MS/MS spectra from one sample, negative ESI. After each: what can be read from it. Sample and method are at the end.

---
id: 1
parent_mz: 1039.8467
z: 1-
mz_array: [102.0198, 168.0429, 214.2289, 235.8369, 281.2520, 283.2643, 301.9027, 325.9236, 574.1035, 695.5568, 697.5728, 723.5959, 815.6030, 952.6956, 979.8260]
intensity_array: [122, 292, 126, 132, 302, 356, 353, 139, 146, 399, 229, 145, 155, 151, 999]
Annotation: Losses from the precursor: C2H4O2 to 979.8260. Best ion formula, uncertain: C60H116N2O9P-. This scan alone may not settle the call. Retention 16.3 min. CE 25.

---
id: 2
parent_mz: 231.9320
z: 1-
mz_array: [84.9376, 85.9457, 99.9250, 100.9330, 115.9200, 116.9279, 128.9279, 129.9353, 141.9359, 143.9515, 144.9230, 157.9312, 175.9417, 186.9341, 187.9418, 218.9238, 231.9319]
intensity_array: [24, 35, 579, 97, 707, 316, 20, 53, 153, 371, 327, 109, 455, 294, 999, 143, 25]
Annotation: Reads as inorganic or metal-containing ion. Retention 16.4 min. CE 25.

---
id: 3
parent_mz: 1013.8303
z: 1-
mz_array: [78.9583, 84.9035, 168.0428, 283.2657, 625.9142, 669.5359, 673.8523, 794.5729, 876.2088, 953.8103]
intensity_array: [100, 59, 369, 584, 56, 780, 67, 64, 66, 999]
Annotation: Losses from the precursor: C2H4O2 to 953.8103. Ion C58H114N2O9P-, likely [M+HCOO]- of C57H113N2O7P; structure open. Class: Sphingolipids. Retention 16.4 min. CE 25.
Candidates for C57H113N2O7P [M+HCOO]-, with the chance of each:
- CCCCCCCCCCCCCC=CC(OC(=O)CCCCCCCCCCCCCCCCC)C(COP(=O)([O-])OCC[N+](C)(C)C)NC(=O)CCCCCCCCCCCCCCC (0.23)
- CCCCCCCCCCCC=CC(OC(=O)CCCCCCCCCCCCCCCCC)C(COP(=O)([O-])OCC[N+](C)(C)C)NC(=O)CCCCCCCCCCCCCCCCC (0.11)
- CCCCCCCCCCCCC=CC(OC(=O)CCCCCCCCCCCCCCCCC)C(COP(=O)([O-])OCC[N+](C)(C)C)NC(=O)CCCCCCCCCCCCCCCC (0.03)
- something else (0.63)

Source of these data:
Species: Homo sapiens
Acquired on: ABI Sciex 6600 TripleTOF
Preparation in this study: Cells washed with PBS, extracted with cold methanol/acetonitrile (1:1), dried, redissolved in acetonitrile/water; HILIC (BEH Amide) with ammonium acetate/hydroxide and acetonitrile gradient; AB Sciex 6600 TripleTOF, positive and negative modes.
Genotype: circLARP2 knockout
Material: Cultured cells
Strain: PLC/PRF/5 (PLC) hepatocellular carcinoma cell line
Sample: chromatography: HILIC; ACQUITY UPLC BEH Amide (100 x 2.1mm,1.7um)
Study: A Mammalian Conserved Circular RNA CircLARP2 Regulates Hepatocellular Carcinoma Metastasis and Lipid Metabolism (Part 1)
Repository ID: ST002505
